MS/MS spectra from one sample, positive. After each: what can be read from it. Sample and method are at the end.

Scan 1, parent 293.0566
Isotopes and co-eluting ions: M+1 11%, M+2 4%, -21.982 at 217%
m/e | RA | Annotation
248.035 | 999 | C10H11NNaO3S+ loss of CH3NO
249.041 | 252 | 
204.008 | 116 | C8H7NNaO2S+ loss of C3H7NO2
123.046 | 102 | 
136.077 | 64 | C8H10NO+
252.882 | 53 | 
193.941 | 45 | 
276.025 | 40 | 
251.010 | 39 | 
243.241 | 34 | 
275.043 | 32 | 
250.027 | 32 | 
119.052 | 30 | 
167.084 | 28 | 
130.049 | 28 | 
216.251 | 26 | 
134.099 | 25 | 
144.864 | 25 | 
218.973 | 25 | 
107.050 | 25 | 
193.176 | 24 | 
159.094 | 23 | 
What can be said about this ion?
[M+Na]+ of C11H14N2O4S, probably 3-(Cystein-S-yl)paracetamol, CC(=O)Nc1ccc(O)c(SCC(N)C(=O)O)c1. Likely class: Carboxylic acids and derivatives. This ion alone may not settle the call. Confidence 0.70. It comes off at 56 s. Energy setting: 15.

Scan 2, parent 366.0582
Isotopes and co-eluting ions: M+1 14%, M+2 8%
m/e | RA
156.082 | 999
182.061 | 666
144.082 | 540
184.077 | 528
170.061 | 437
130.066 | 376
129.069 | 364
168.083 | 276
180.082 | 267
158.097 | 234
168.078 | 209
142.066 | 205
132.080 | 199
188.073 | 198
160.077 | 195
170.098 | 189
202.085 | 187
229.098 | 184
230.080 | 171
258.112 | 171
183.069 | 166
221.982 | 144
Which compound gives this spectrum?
Low-mass fragments fit 158.097 C11H12N+, 156.082 C11H10N+, 144.082 C10H10N+, 142.066 C10H8N+, 130.066 C9H8N+. Often a marker: 130.066 (indole methylene); isomers are possible. Tentative formulas, best first: C15H16N3O4S2+ 0.24. It comes off at 57 s. Energy setting: 15.

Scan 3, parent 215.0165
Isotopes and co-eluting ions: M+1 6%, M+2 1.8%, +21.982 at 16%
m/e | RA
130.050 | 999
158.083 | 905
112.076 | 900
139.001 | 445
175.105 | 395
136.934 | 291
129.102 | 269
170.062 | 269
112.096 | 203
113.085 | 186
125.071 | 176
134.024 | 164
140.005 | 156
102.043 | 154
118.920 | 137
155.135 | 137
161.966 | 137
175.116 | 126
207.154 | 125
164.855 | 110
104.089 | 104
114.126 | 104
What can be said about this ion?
Not annotated. It comes off at 60 s. Energy setting: 15.

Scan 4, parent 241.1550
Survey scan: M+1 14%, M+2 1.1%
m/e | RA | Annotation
241.154 | 999 | C12H21N2O3+ (precursor)
196.097 | 133 | C10H14NO3+ loss of C2H7N
165.065 | 64 | 
110.036 | 52 | 
168.088 | 45 | 
168.103 | 33 | C9H14NO2+ loss of C3H7NO
128.070 | 21 | C6H10NO2+
213.165 | 21 | 
113.048 | 18 | 
164.058 | 18 | 
157.867 | 17 | 
197.100 | 17 | 
111.039 | 16 | 
204.086 | 14 | 
140.015 | 12 | 
144.099 | 12 | 
129.111 | 11 | 
155.949 | 11 | 
128.108 | 10 | C7H14NO+
125.071 | 10 | C6H9N2O+
193.080 | 10 | 
116.072 | 10 | 
Best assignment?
Ion formula probably C12H21N2O3+. A better scan would help confirm this. Confidence 0.79. It comes off at 65 s. Energy setting: 15.

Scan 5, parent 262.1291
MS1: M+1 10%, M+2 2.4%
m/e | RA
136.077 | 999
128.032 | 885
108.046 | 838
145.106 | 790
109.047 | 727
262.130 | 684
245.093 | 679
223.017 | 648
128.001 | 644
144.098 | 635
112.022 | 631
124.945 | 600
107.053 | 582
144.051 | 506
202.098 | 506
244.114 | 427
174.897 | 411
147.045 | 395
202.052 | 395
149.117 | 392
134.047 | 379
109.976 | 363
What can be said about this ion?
Low-mass fragments fit 149.117 C7H17O3+. It comes off at 65 s. Energy setting: 15.

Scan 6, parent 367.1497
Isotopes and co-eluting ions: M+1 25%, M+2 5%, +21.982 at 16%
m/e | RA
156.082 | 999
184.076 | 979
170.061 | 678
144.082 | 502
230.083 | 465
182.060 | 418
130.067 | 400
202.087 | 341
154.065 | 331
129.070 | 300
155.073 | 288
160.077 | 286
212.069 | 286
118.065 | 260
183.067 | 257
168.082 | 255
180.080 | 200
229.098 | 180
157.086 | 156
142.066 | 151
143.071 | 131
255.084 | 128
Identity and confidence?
The ion at 184.076 would be the monomer if this is a proton-bound dimer. Low-mass fragments fit 156.082 C11H10N+, 142.066 C10H8N+, 129.070 C10H9+, 118.065 C8H8N+. Tentative formulas, best first: C17H23N2O7+ 0.37. It comes off at 66 s. Energy setting: 15.

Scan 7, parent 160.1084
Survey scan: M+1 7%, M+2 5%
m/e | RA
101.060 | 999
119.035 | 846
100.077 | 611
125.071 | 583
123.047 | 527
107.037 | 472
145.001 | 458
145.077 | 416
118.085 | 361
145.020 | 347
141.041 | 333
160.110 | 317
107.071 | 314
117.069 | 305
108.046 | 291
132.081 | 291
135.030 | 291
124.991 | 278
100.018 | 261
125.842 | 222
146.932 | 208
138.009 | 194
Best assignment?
Losses from the precursor: H2O + NH3 to 125.071. Low-mass fragments fit 107.071 C4H11O3+. It comes off at 67 s. Energy setting: 15.

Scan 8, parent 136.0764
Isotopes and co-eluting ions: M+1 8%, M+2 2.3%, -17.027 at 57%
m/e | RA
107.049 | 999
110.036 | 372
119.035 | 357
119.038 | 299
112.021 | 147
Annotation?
Ion formula probably C8H10NO+. Much of the strong signal is not assigned to this ion. It comes off at 69 s. Energy setting: 15.

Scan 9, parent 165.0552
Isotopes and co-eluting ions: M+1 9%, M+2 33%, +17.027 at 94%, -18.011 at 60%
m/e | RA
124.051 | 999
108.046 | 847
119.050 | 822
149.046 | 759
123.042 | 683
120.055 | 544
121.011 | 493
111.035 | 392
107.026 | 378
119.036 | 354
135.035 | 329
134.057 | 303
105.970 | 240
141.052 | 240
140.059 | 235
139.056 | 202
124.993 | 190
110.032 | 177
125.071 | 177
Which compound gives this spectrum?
Ion formula probably C9H9O3+. A better scan would help confirm this. Much of the strong signal is not assigned to this ion. It comes off at 70 s. Energy setting: 15.

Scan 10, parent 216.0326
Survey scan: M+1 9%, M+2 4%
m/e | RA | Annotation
158.081 | 999 | 
130.050 | 893 | C5H8NO3+ loss of C3H2OS
112.075 | 631 | C6H10NO+
136.077 | 417 | C8H10NO+ loss of SO3
111.093 | 287 | 
112.019 | 244 | 
107.050 | 234 | C7H7O+
124.065 | 187 | 
153.051 | 153 | 
185.233 | 128 | 
160.109 | 112 | 
213.847 | 103 | 
113.078 | 91 | 
130.089 | 91 | 
190.835 | 87 | 
208.896 | 87 | 
199.847 | 84 | 
148.065 | 81 | 
128.109 | 78 | 
162.077 | 78 | 
129.106 | 72 | 
118.918 | 67 | 
Which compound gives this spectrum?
Ion formula probably C8H10NO4S+. A better scan would help confirm this. Confidence 0.82. It comes off at 72 s. Energy setting: 15.

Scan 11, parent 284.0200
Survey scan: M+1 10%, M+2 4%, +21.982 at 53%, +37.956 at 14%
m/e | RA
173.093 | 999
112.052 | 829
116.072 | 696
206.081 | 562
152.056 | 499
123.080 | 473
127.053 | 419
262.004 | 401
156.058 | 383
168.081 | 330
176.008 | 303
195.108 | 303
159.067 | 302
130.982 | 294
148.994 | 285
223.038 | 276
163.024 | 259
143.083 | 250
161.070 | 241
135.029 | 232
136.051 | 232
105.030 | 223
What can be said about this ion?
Ion formula C9H11NNaO6S+; adduct and structure open. This ion alone may not settle the call. Much of the strong signal is not assigned to this ion. It comes off at 74 s. Energy setting: 15.

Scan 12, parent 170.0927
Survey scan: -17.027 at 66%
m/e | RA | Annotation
100.076 | 999 | C5H10NO+ loss of C2H2N2O
156.067 | 310 | 
124.089 | 243 | 
157.073 | 203 | 
140.050 | 119 | 
104.975 | 85 | 
139.037 | 67 | 
115.055 | 46 | 
110.058 | 44 | 
129.058 | 44 | 
152.008 | 41 | 
158.070 | 39 | 
Best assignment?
Likely formula C7H11N3O2 ([M+H]+, ion C7H12N3O2+). A better scan would help confirm this. Confidence 0.87. It comes off at 76 s. Energy setting: 15.

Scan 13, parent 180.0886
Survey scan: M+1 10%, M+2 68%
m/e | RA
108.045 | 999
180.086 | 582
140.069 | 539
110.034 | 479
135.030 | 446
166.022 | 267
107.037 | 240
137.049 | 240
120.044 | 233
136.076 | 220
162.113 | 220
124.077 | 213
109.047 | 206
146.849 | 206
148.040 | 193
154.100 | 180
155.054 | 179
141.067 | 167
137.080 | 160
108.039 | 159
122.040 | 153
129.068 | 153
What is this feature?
Losses from the precursor: C2H7N to 135.030. Low-mass fragments fit 110.034 C4H4N3O+. Tentative formulas, best first: C7H10N5O+ 0.23. It comes off at 79 s. Energy setting: 15.

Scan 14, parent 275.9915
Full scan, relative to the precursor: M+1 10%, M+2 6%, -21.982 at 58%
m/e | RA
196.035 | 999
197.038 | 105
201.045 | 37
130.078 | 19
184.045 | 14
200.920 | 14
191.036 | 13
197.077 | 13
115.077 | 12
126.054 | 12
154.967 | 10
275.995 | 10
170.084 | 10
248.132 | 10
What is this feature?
Losses from the precursor: SO3 to 196.035. It comes off at 81 s. Energy setting: 15.

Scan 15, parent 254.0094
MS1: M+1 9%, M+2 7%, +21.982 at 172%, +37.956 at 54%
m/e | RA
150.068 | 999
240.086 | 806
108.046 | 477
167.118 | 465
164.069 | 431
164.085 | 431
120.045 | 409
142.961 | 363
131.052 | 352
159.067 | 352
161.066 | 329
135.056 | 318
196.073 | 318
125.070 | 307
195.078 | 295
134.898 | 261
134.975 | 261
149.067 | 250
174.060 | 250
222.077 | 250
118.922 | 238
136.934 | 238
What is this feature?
Ion formula probably C8H9NNaO5S+. Much of the strong signal is not assigned to this ion. It comes off at 82 s. Energy setting: 15.

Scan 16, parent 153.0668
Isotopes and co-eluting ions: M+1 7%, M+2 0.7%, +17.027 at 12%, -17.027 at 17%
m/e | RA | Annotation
153.066 | 999 | C7H9N2O2+ (precursor)
110.060 | 446 | C6H8NO+ loss of HNCO
108.045 | 351 | C6H6NO+ loss of CH3NO
136.040 | 342 | C7H6NO2+ loss of NH3
122.024 | 63 | C6H4NO2+ loss of CH5N
126.057 | 36 | 
137.042 | 31 | 
135.057 | 27 | C7H7N2O+ loss of H2O
111.062 | 22 | 
136.012 | 18 | 
125.057 | 17 | 
136.177 | 16 | 
109.049 | 15 | 
109.054 | 12 | 
107.064 | 10 | 
150.175 | 9 | 
109.040 | 9 | 
104.069 | 7 | 
121.043 | 7 | 
127.042 | 7 | 
137.016 | 6 | 
121.005 | 6 | 
Identity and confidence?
[M+H]+ of C7H8N2O2, probably N1-Methyl-2-pyridone-5-carboxamide, Cn1cc(C(N)=O)ccc1=O. Confidence 0.83. It comes off at 83 s. Energy setting: 15.
Structure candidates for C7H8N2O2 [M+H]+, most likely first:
- N1-Methyl-2-pyridone-5-carboxamide, Cn1cc(C(N)=O)ccc1=O, p=83%
- none of these, p=17%

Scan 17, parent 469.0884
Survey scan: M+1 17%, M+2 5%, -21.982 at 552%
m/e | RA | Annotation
293.057 | 999 | C11H14N2NaO4S+
248.036 | 778 | 
248.027 | 133 | 
204.011 | 130 | 
294.059 | 126 | 
240.118 | 125 | 
196.034 | 124 | 
250.026 | 115 | 
205.013 | 85 | 
206.024 | 84 | 
388.162 | 84 | 
251.944 | 75 | 
269.979 | 74 | 
138.054 | 70 | 
161.013 | 69 | 
289.026 | 67 | C11H10N2NaO4S+
268.104 | 65 | C9H18NO8+
136.061 | 64 | C4H10NO4+
142.013 | 57 | C5H4NO4+
210.970 | 55 | 
454.178 | 54 | 
125.073 | 52 | 
What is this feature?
Likely formula C17H22N2O10S ([M+Na]+, ion C17H22N2NaO10S+). Likely class: Carboxylic acids and derivatives. This ion alone may not settle the call. Confidence 0.90. It comes off at 90 s. Energy setting: 15.

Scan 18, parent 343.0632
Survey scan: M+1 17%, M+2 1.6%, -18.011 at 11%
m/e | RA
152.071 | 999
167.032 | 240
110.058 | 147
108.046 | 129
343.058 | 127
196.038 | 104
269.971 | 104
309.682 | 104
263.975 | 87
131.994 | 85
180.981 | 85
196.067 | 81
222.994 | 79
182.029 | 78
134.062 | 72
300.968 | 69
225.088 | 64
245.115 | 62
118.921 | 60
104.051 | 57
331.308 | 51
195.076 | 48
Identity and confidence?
Losses from the precursor: C6H8O6 to 167.032. Low-mass fragments fit 108.046 C6H6NO+, 104.051 C7H6N+. It comes off at 90 s. Energy setting: 15.

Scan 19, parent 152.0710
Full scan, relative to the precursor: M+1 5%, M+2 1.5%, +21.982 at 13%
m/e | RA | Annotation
110.060 | 999 | C6H8NO+ loss of C2H2O
108.046 | 351 | 
152.074 | 107 | 
111.063 | 71 | 
136.041 | 67 | C7H6NO2+ loss of CH4
105.938 | 67 | 
138.104 | 65 | 
109.050 | 55 | 
136.015 | 53 | 
139.155 | 47 | 
126.056 | 37 | 
128.825 | 36 | 
109.054 | 32 | 
152.067 | 31 | 
105.974 | 24 | 
109.061 | 23 | 
134.058 | 23 | 
130.859 | 22 | 
146.878 | 22 | 
107.083 | 20 | 
122.021 | 19 | 
110.842 | 18 | 
What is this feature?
Likely formula C8H9NO2 ([M+H]+, ion C8H10NO2+). A better scan would help confirm this. Confidence 0.70. It comes off at 92 s. Energy setting: 15.
Structure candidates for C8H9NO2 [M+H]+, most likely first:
- Acetaminophen, CC(=O)Nc1ccc(O)cc1, p=14%
- none of these, p=86%

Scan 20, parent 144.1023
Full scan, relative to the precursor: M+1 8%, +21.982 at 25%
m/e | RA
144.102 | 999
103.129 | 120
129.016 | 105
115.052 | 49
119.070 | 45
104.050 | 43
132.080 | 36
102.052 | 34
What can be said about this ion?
Ion formula probably C7H14NO2+. A better scan would help confirm this. It comes off at 93 s. Energy setting: 15.

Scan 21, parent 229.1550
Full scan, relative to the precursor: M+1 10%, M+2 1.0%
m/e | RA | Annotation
229.155 | 999 | C11H21N2O3+ (precursor)
142.086 | 671 | C7H12NO2+ loss of C4H9NO
110.061 | 426 | C6H8NO+
152.071 | 382 | C8H10NO2+ loss of C3H11NO
143.090 | 76 | 
114.056 | 68 | C5H8NO2+
124.076 | 42 | C7H10NO+
114.092 | 40 | C6H12NO+
121.067 | 22 | 
153.074 | 19 | 
108.044 | 19 | 
111.063 | 14 | 
116.069 | 11 | 
220.066 | 9 | 
129.916 | 9 | 
220.870 | 8 | 
126.093 | 8 | 
137.100 | 7 | 
109.054 | 7 | 
132.106 | 7 | 
134.058 | 7 | 
Annotation?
Ion formula probably C11H21N2O3+. Confidence 0.73. It comes off at 95 s. Energy setting: 15.

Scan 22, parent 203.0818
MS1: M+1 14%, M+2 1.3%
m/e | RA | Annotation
130.066 | 999 | C9H8N+ loss of C2H3NO2
157.075 | 438 | C10H9N2+ loss of CH2O2
157.079 | 177 | 
203.082 | 79 | C11H11N2O2+ (precursor)
158.082 | 74 | 
159.067 | 73 | 
103.055 | 69 | C8H7+
104.050 | 65 | C7H6N+ loss of C4H5NO2
128.052 | 51 | 
184.942 | 48 | 
131.063 | 46 | 
131.069 | 41 | 
162.024 | 37 | 
129.056 | 36 | 
171.056 | 36 | 
106.123 | 35 | 
115.053 | 35 | 
144.102 | 34 | 
131.075 | 33 | 
155.067 | 33 | 
162.985 | 26 | 
142.060 | 26 | 
Annotation?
Likely formula C11H10N2O2 ([M+H]+, ion C11H11N2O2+). A better scan would help confirm this. Confidence 0.84. It comes off at 99 s. Energy setting: 15.
Structure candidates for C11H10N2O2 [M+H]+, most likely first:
- Imino-tryptophan, N=C(Cc1c[nH]c2ccccc12)C(=O)O, p=9%
- 2-(1H-1,4-benzodiazepin-3-yl)acetic acid, O=C(O)CC1=CNc2ccccc2C=N1, p=3%
- none of these, p=88%

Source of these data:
Mass spectrometer: Waters SYNAPT G2-S
